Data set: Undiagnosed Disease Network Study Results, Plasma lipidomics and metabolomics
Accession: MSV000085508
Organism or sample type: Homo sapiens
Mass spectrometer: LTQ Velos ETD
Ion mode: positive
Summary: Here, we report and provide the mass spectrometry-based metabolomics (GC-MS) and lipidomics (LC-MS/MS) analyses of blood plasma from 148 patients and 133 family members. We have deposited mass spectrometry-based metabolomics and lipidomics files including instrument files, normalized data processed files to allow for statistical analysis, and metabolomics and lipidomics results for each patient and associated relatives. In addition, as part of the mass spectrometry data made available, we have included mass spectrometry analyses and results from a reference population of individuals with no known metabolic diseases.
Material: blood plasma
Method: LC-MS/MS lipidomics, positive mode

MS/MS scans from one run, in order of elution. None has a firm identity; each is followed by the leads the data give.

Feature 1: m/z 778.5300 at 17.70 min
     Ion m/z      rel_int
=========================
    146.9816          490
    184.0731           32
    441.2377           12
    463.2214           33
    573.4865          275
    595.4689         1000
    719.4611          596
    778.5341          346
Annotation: Ion formula probably C42H78NNaO8P+. Class: Glycerophospholipids. (p = 0.51).
Fragment ions: m/z 146.9816 C2H5NaO4P+ | m/z 573.4865 C37H65O4+ | m/z 719.4611 C39H69NaO8P+ (C3H9N lost) | m/z 778.5341 precursor

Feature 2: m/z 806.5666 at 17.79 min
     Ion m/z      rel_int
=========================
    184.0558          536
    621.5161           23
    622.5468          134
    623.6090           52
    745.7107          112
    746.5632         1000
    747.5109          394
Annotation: Ion formula probably C46H81NO8P+. This scan alone may not settle the call.

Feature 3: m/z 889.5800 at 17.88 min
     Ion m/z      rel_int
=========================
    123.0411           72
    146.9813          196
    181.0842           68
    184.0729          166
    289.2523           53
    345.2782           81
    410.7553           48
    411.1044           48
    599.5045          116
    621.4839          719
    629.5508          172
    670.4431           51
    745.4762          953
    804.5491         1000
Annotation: A weak lead: PI 38:3, C47H85O13P, [M+H]+. This scan alone may not settle the call. (p = 0.69).
Fragment ions: m/z 184.0729 C9H12O4+• | m/z 289.2523 C20H33O+ | m/z 345.2782 C23H37O2+ | m/z 411.1044 C15H24O11P+ | m/z 621.4839 C34H70O7P+ | m/z 629.5508 C41H73O4+ | m/z 804.5491 C43H81O11P+•

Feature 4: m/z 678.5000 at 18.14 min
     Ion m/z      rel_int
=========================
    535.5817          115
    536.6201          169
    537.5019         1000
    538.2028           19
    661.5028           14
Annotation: Reads as inorganic or metal-containing ion. (p = 0.80)

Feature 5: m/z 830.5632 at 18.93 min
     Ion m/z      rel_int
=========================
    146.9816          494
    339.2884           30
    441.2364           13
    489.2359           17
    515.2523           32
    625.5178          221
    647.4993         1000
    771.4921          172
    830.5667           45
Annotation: C46H82NNaO8P+; most likely C46H82NO8P as [M+Na]+. No structure assigned. Class: Glycerophospholipids. (p = 0.78).
Fragment ions: m/z 146.9816 C2H5NaO4P+ | m/z 625.5178 C41H69O4+ | m/z 771.4921 C43H73NaO8P+ (C3H9N lost) | m/z 830.5667 precursor

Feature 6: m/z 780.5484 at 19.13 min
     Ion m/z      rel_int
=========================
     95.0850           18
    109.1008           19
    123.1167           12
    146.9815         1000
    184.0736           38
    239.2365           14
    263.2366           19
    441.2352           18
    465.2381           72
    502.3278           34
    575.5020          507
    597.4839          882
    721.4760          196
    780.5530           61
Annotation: C42H80NNaO8P+; most likely C42H80NO8P as [M+Na]+. No structure assigned. Class: Glycerophospholipids. (p = 0.83).
Fragment ions: m/z 146.9815 C2H5NaO4P+ | m/z 465.2381 C23H39NaO6P+ | m/z 575.5020 C37H67O4+ | m/z 721.4760 C39H71NaO8P+ (C3H9N lost) | m/z 780.5530 precursor

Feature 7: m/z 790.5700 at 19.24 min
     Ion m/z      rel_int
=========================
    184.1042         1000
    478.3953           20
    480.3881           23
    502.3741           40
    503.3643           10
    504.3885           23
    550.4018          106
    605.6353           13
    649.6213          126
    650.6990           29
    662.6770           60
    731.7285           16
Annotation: Ion formula probably C46H81NO7P+. This scan alone may not settle the call. Some main peaks are unassigned, so the spectrum may be mixed.

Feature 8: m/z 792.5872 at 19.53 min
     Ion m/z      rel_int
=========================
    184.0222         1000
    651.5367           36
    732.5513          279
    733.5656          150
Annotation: Ion formula probably C46H83NO7P+.

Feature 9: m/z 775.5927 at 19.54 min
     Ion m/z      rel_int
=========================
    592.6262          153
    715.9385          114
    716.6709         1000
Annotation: Ion formula probably C42H84N2O8P+. Some main peaks are unassigned, so the spectrum may be mixed.

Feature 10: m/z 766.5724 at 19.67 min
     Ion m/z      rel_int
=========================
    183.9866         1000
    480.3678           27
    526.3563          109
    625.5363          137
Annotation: Ion formula probably C44H81NO7P+. This scan alone may not settle the call.

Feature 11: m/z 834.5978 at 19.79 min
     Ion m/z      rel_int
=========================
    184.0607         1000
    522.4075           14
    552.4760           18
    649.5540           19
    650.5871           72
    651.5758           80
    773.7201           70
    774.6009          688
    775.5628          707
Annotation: C48H85NO8P+; most likely C48H84NO8P as [M+H]+. No structure assigned. This scan alone may not settle the call. (p = 0.77).
Fragment ions: m/z 184.0607 C8H10NO4+ | m/z 650.5871 C44H76NO2+ | m/z 775.5628 C46H80O7P+ (C2H5NO lost)

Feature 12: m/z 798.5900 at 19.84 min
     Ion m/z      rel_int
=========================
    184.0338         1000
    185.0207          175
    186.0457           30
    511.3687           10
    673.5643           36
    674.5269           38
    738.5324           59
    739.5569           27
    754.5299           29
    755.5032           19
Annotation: Ion formula probably C45H83NO8P+. The selected precursor is its M+2 isotope peak.

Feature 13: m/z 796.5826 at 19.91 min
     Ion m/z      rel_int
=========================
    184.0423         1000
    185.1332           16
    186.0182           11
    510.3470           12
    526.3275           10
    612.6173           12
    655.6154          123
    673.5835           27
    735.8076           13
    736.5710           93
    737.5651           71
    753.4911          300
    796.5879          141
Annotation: Ion formula probably C45H83NO8P+. This scan alone may not settle the call.

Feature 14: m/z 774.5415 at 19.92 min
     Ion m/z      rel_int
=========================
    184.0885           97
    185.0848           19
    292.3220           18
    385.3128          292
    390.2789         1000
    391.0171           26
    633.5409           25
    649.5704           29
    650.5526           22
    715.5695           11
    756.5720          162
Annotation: Ion formula C45H77NO7P+; adduct and structure open. Class: Glycerophospholipids. This scan alone may not settle the call. (p = 0.98).
Fragment ions: m/z 390.2789 C27H36NO+

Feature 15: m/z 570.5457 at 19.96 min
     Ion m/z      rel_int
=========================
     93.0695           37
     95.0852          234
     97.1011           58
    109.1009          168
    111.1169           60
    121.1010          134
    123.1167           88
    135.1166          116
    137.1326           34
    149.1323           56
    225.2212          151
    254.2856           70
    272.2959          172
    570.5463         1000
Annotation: Ion formula probably C35H72NO4+. This scan alone may not settle the call. (p = 0.64).
Fragment ions: m/z 93.0695 C7H9+ | m/z 95.0852 C7H11+ | m/z 97.1011 C7H13+ | m/z 109.1009 C8H13+ | m/z 111.1169 C8H15+ | m/z 121.1010 C9H13+ | m/z 123.1167 C9H15+ | m/z 135.1166 C10H15+ | m/z 137.1326 C10H17+ | m/z 149.1323 C11H17+ | m/z 225.2212 C15H29O+ | m/z 570.5463 precursor

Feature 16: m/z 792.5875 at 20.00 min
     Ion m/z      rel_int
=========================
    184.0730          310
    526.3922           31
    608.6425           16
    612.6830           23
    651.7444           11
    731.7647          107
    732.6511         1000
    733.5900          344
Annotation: Ion formula probably C46H83NO7P+. This scan alone may not settle the call. Some main peaks are unassigned, so the spectrum may be mixed.

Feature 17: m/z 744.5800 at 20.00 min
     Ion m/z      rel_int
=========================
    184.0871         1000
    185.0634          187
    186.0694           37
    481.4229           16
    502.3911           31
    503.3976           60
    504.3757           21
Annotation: Ion formula probably C42H81NO7P+. The selected precursor is its M+2 isotope peak. (p = 0.61)

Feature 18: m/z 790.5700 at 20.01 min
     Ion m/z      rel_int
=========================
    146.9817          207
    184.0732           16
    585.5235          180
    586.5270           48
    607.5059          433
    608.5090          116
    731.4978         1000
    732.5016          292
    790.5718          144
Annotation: C44H82NNaO7P+; most likely C44H82NO7P as [M+Na]+. No structure assigned. Class: Glycerophospholipids. (p = 0.73).
Fragment ions: m/z 146.9817 C2H5NaO4P+ | m/z 585.5235 C39H69O3+ | m/z 731.4978 C41H73NaO7P+ (C3H9N lost) | m/z 790.5718 precursor

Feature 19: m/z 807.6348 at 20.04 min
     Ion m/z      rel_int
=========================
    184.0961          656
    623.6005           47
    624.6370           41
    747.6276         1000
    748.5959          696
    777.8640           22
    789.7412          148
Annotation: Likely the lipid SM 42:5;O2 (C47H87N2O6P, [M+H]+). This scan alone may not settle the call. (p = 0.75).
Fragment ions: m/z 184.0961 C9H14NO3+ | m/z 747.6276 C46H86NO4P+•

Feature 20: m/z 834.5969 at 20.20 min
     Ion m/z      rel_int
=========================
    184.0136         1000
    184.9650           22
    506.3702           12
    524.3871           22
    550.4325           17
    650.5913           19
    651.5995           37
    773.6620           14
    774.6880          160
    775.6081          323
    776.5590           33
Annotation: Ion formula probably C48H85NO8P+. (p = 0.56)

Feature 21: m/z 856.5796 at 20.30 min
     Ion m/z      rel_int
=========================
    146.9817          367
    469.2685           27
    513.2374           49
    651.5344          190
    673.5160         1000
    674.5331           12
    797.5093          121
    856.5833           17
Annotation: A weak lead: PC 40:6, C48H84NO8P, [M+Na]+. (p = 0.61).
Fragment ions: m/z 146.9817 C2H5NaO4P+ | m/z 513.2374 C27H39NaO6P+ | m/z 651.5344 C43H71O4+ | m/z 797.5093 C45H75NaO8P+ (C3H9N lost) | m/z 856.5833 precursor

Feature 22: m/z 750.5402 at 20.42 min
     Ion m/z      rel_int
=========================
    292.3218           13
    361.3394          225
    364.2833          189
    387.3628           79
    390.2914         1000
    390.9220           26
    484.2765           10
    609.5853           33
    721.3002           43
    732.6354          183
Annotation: Ion formula probably C43H77NO7P+. Class: Glycerophospholipids. This scan alone may not settle the call. (p = 0.89).
Fragment ions: m/z 364.2833 C22H38NO3+

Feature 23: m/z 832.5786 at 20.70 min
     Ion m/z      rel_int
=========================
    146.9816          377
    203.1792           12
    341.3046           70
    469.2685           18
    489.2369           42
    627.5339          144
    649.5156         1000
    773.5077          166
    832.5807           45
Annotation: A weak lead: PC 38:4, C46H84NO8P, [M+Na]+. (p = 0.50).
Fragment ions: m/z 146.9816 C2H5NaO4P+ | m/z 341.3046 C21H41O3+ | m/z 489.2369 C25H39NaO6P+ | m/z 627.5339 C41H71O4+ | m/z 773.5077 C43H75NaO8P+ (C3H9N lost) | m/z 832.5807 precursor

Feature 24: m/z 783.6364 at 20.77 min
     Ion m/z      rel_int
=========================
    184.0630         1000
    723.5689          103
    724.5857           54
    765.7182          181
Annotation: A weak lead: SM 40:3;O2, C45H87N2O6P, [M+H]+. This scan alone may not settle the call. (p = 0.68).
Fragment ions: m/z 184.0630 C11H8N2O+• | m/z 723.5689 C43H80O6P+ (C2H8N2 lost)

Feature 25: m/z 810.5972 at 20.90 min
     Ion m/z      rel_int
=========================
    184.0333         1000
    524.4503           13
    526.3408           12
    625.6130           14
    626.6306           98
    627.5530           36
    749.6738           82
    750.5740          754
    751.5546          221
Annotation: Ion formula probably C46H85NO8P+. This scan alone may not settle the call.

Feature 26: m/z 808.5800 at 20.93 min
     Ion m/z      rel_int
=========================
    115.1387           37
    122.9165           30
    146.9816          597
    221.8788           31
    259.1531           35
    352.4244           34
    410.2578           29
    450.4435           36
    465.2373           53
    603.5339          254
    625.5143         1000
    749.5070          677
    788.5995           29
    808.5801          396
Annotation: Ion formula probably C44H84NNaO8P+. Class: Glycerophospholipids. (p = 0.64).
Fragment ions: m/z 146.9816 C2H5NaO4P+ | m/z 465.2373 C23H39NaO6P+ | m/z 603.5339 C39H71O4+ | m/z 749.5070 C41H75NaO8P+ (C3H9N lost) | m/z 808.5801 precursor

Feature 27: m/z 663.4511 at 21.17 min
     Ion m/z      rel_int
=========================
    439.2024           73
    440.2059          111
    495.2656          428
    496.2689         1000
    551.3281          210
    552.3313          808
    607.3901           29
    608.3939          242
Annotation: [M+H]+ of C42H63O4P, probably Tris(2,4-di-tert-butylphenyl)phosphate, CC(C)(C)c1ccc(OP(=O)(Oc2ccc(C(C)(C)C)cc2C(C)(C)C)Oc2ccc(C(C)(C)C)cc2C(C)(C)C)c(C(C)(C)C)c1.

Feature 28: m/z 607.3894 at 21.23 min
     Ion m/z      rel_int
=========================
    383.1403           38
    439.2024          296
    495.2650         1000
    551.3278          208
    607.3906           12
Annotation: C38H56O4P+; most likely C38H55O4P as [M+H]+. No structure assigned. Class: Organic phosphoric acids and derivatives. (p = 0.88).
Fragment ions: m/z 439.2024 C26H32O4P+ | m/z 495.2650 C30H40O4P+ | m/z 551.3278 C34H48O4P+ (C4H8 lost) | m/z 607.3906 precursor
Possible structures for C38H55O4P [M+H]+ (probability): CC(C)(C)c1ccc(OP(=O)(Oc2ccc(C(C)(C)C)cc2C(C)(C)C)Oc2ccc(C(C)(C)C)cc2C(C)(C)C)cc1 (in silico): 16% | (2-tert-butylphenyl) bis(2,4-ditert-butylphenyl) phosphate, CC(C)(C)c1ccc(OP(=O)(Oc2ccccc2C(C)(C)C)Oc2ccc(C(C)(C)C)cc2C(C)(C)C)c(C(C)(C)C)c1: 4% | not listed: 80%

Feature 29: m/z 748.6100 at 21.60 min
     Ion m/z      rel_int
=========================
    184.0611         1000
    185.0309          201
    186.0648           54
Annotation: Ion formula probably C42H85NO7P+. The selected precursor is its M+2 isotope peak.
